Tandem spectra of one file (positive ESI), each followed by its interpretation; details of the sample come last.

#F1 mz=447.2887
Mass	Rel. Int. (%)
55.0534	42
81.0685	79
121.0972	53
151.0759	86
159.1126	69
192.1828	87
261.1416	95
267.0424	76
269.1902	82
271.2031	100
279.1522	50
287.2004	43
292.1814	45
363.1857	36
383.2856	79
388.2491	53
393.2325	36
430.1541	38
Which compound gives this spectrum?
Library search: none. No formula scored well. Fragments with one fitting formula: 55.0534 C4H7+.

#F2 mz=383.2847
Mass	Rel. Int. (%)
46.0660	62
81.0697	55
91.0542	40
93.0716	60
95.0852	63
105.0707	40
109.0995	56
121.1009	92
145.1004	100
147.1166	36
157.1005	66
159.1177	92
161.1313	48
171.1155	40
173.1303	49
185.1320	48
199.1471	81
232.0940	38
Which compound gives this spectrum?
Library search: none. No formula scored well. Fragments with one fitting formula: 159.1177 C12H15+, 157.1005 C12H13+, 147.1166 C11H15+, 121.1009 C9H13+, 105.0707 C8H9+, 95.0852 C7H11+, 91.0542 C7H7+, 81.0697 C6H9+, 46.0660 C2H8N+. Often a marker: 91.0542 (benzyl or tropylium); isomers are possible.

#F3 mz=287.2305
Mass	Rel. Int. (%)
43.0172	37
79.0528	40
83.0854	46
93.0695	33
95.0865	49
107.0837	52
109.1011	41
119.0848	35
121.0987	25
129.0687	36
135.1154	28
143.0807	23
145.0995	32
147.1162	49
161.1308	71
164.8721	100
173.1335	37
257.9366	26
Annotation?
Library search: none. No formula scored well. Fragments with one fitting formula: 83.0854 C6H11+, 43.0172 C2H3O+.

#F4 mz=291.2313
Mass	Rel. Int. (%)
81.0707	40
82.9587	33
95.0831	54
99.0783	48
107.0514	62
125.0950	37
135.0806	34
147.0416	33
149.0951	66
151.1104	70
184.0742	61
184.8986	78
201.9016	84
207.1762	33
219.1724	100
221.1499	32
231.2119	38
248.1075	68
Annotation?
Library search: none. No formula scored well. Fragments with one fitting formula: 81.0707 C6H9+.

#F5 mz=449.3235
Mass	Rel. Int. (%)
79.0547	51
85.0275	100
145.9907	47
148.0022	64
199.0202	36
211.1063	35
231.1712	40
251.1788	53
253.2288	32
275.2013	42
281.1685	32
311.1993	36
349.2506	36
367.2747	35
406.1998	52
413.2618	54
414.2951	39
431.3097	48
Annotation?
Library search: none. No formula scored well. Fragments with one fitting formula: 79.0547 C6H7+.

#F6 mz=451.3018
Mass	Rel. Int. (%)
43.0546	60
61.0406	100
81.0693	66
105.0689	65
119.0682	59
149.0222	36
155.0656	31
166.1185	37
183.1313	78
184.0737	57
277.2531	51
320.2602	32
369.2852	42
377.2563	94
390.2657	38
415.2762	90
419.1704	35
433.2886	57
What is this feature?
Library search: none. No formula scored well. Precursor loses H2O to 433.2886. Fragments with one fitting formula: 81.0693 C6H9+, 43.0546 C3H7+.

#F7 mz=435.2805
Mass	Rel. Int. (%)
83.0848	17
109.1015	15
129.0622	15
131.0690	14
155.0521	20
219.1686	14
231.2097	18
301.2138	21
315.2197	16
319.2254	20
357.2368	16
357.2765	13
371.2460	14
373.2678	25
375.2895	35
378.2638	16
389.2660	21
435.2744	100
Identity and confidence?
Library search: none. No formula scored well. Fragments with one fitting formula: 109.1015 C8H13+, 83.0848 C6H11+.

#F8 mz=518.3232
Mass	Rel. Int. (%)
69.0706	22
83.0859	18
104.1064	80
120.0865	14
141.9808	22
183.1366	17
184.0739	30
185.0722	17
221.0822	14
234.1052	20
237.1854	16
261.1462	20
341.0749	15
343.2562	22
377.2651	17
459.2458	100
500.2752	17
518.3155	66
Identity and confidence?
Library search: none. Tentative formulas, best first: C24H50NNaO7P+ (score 0.22, explains 84%). Fragments with one fitting formula: 104.1064 C5H14NO+, 83.0859 C6H11+, 69.0706 C5H9+. Often a marker: 104.1064 (choline); isomers are possible.

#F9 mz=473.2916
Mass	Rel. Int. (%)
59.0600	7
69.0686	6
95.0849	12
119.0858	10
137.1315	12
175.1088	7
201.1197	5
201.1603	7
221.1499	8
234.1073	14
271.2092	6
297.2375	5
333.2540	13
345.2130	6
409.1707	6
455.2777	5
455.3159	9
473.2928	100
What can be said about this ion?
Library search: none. No formula scored well. Precursor loses H2O to 455.2777. Fragments with one fitting formula: 119.0858 C9H11+, 95.0849 C7H11+, 69.0686 C5H9+, 59.0600 C2H7N2+.

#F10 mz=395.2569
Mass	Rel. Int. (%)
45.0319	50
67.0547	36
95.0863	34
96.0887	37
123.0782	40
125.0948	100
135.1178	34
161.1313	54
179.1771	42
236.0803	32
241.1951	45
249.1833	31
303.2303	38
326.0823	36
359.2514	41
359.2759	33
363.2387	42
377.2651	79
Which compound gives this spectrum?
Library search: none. No formula scored well. Fragments with one fitting formula: 135.1178 C10H15+, 95.0863 C7H11+, 67.0547 C5H7+.

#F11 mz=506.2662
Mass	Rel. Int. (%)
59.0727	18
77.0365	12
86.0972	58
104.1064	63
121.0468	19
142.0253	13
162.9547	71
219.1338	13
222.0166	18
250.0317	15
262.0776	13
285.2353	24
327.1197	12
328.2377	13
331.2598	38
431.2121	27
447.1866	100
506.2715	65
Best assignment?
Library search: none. No formula scored well. Fragments with one fitting formula: 104.1064 C5H14NO+, 86.0972 C5H12N+. Often a marker: 104.1064 (choline); isomers are possible.

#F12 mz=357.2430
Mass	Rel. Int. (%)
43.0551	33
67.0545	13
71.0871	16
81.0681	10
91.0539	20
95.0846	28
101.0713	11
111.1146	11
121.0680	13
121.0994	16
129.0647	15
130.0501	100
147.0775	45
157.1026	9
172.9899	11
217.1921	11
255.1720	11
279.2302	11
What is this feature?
Best ion formula, uncertain: C23H33O3+. Much of the strong signal is not assigned to this ion.

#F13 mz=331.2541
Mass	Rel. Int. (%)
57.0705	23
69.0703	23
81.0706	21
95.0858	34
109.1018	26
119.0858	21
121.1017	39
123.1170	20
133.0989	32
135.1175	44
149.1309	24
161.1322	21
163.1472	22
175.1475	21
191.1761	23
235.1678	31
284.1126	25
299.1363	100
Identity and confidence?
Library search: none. No formula scored well. Fragments with one fitting formula: 123.1170 C9H15+, 121.1017 C9H13+, 119.0858 C9H11+, 109.1018 C8H13+, 95.0858 C7H11+, 81.0706 C6H9+, 69.0703 C5H9+, 57.0705 C4H9+.

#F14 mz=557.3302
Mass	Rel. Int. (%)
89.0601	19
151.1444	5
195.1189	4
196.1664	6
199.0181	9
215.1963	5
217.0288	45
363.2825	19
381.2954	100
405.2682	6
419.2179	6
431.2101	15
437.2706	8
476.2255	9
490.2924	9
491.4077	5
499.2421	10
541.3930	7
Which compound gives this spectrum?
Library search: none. No formula scored well. Precursor loses C6H8O6 to 381.2954. Fragments with one fitting formula: 89.0601 C4H9O2+. Often a marker: 89.0601 (polyethylene glycol unit); isomers are possible.

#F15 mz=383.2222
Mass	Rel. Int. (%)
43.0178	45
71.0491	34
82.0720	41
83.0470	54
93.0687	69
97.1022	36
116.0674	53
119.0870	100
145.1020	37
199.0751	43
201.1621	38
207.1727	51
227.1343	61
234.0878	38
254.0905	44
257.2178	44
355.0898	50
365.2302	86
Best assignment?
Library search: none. No formula scored well. Fragments with one fitting formula: 145.1020 C11H13+, 97.1022 C7H13+, 43.0178 C2H3O+.

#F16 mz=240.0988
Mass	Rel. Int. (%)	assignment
43.0313	16
45.0337	17	C2H5O+ (loss of C6H14NO4P)
67.0539	15	C5H7+ (loss of C3H12NO5P)
86.0962	94	C5H12N+ (loss of C3H7O5P)
101.0597	7	C5H9O2+ (loss of C3H10NO3P)
103.0932	6
104.1065	21	C5H14NO+ (loss of C3H5O4P)
105.0554	8
124.9992	100	C2H6O4P+ (loss of C6H13NO)
155.0070	6
155.0826	16	C5H16O3P+ (loss of C3H3NO2)
168.0652	6
181.0174	4
184.0708	7
197.1019	13
210.0536	4
211.0901	8
240.0955	18
What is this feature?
Best ion formula, uncertain: C8H19NO5P+.
Chance of each structure for C8H20NO6P [M+H-H2O]+: 0.30 Glycero-3-phosphocholine, C[N+](C)(C)CCOP(=O)([O-])OCC(O)CO | 0.70 not listed

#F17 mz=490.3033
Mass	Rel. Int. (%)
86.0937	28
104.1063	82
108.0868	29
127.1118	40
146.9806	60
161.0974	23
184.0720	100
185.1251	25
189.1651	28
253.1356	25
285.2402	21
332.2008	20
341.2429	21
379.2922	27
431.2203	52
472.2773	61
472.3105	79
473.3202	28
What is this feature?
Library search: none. No formula scored well. Fragments with one fitting formula: 104.1063 C5H14NO+. Often a marker: 104.1063 (choline); isomers are possible.

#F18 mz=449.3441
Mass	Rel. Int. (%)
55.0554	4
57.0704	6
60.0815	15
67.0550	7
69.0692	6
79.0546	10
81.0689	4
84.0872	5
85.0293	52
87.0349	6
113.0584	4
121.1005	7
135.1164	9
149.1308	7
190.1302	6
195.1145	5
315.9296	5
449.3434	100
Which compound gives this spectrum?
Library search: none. No formula scored well. Fragments with one fitting formula: 135.1164 C10H15+, 121.1005 C9H13+, 85.0293 C4H5O2+, 79.0546 C6H7+, 69.0692 C5H9+, 67.0550 C5H7+, 60.0815 C3H10N+, 57.0704 C4H9+. Often a marker: 85.0293 (the acylcarnitine marker); isomers are possible.

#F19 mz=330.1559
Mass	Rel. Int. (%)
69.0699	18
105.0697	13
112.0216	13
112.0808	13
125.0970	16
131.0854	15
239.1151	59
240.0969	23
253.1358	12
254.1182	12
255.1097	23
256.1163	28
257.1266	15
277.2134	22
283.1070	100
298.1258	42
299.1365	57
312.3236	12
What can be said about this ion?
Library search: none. No formula scored well. Fragments with one fitting formula: 131.0854 C10H11+, 125.0970 C8H13O+, 105.0697 C8H9+, 69.0699 C5H9+.

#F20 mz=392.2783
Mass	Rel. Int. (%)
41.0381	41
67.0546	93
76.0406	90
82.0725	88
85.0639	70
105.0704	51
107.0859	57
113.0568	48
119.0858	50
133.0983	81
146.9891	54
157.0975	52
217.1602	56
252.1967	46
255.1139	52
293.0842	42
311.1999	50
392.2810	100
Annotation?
Best ion formula, uncertain: C23H38NO4+. A better scan would help confirm this.

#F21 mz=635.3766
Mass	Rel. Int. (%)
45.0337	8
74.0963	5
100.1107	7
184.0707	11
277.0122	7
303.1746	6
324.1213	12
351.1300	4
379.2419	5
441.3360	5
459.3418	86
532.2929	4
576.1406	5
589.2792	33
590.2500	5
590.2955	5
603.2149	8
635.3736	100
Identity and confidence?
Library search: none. No formula scored well. Precursor loses C6H8O6 to 459.3418. Fragments with one fitting formula: 74.0963 C4H12N+, 45.0337 C2H5O+.

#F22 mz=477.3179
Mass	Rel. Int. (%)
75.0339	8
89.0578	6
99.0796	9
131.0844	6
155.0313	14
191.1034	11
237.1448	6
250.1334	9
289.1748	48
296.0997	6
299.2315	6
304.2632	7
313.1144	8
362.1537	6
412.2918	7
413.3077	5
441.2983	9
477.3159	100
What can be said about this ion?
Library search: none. No formula scored well. Precursor loses 2 H2O to 441.2983.

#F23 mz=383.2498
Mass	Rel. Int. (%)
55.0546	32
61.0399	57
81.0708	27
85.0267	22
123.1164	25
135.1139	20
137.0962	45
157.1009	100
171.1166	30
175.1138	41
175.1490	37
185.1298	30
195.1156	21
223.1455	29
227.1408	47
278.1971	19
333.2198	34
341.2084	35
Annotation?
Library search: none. No formula scored well. Fragments with one fitting formula: 171.1166 C13H15+, 157.1009 C12H13+, 123.1164 C9H15+, 81.0708 C6H9+, 55.0546 C4H7+.

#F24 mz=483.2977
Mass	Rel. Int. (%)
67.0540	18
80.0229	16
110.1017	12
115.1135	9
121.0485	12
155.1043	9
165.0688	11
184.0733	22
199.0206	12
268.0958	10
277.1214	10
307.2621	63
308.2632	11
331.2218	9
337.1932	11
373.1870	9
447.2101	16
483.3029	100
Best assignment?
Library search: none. No formula scored well. Fragments with one fitting formula: 67.0540 C5H7+.

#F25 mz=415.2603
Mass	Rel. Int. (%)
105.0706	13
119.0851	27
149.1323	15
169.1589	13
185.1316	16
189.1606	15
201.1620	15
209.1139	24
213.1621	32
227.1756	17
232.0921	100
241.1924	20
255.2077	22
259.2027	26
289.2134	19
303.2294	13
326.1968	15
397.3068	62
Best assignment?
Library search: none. No formula scored well. Fragments with one fitting formula: 149.1323 C11H17+, 119.0851 C9H11+, 105.0706 C8H9+.

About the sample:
Sample origin: Homo sapiens
Mass spectrometer: 6545 Q-TOF LC/MS
Study: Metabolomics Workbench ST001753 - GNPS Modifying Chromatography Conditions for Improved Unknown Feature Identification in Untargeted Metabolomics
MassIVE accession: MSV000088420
